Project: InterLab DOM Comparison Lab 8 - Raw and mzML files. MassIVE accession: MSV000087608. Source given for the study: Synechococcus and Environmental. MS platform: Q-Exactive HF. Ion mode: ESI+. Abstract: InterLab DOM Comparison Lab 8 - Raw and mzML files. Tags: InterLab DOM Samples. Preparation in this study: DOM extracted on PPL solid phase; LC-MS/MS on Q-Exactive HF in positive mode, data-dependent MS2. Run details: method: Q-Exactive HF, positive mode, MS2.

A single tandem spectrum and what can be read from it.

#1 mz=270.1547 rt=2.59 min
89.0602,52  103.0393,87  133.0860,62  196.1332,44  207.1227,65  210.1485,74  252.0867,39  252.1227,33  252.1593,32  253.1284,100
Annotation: Tentative composition C10H24NO7+.
